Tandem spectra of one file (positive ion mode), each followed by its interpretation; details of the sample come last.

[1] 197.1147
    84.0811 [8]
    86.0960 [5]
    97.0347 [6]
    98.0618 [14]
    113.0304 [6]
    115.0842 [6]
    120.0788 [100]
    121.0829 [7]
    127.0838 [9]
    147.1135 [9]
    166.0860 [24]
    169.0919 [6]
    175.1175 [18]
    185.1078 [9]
Small ions: 86.0960 C5H12N+. No confident formula. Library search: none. Retention 0.6 min.

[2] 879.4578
    127.0854 [8] <C6H11N2O+>
    155.0794 [13]
    171.0764 [4] <C7H11N2O3+>
    183.1478 [7] <C10H19N2O+>
    187.1066 [15] <C8H15N2O3+>
    244.1291 [5]
    268.1275 [6]
    325.1497 [3]
    357.1764 [14]
    358.1778 [3]
    454.2286 [27]
    455.2323 [7]
    511.2535 [6]
    879.4575 [100] <C39H63N10O13+ precursor>
Ion formula probably C39H63N10O13+. Confidence 0.68. Retention 2.4 min.

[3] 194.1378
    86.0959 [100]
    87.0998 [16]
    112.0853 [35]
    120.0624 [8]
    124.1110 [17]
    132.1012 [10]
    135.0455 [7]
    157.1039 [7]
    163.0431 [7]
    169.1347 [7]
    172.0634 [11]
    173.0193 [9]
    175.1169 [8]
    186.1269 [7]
Small ions: 86.0959 C5H12N+. No confident formula. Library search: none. Retention 0.7 min.

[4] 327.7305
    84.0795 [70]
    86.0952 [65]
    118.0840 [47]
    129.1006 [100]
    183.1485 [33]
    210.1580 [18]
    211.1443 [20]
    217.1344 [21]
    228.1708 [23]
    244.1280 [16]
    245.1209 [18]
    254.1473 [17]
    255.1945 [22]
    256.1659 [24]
Small ions: 86.0952 C5H12N+, 84.0795 C5H10N+. No confident formula. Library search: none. Retention 2.5 min.

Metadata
Species named by the depositors: Homo sapiens
MS platform: maXis
Study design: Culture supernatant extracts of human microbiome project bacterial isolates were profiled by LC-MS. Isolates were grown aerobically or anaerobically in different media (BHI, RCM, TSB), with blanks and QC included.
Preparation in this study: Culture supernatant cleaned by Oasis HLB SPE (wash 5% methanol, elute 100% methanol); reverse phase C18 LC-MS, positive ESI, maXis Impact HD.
Setting: anaerobic
Method: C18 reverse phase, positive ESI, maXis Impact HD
Material: culture supernatant
Medium: brain heart infusion broth
Extract: SPE, 100% methanol elution
Title: HMP cultures full set
Tags: bacteria, cultures, gut
MassIVE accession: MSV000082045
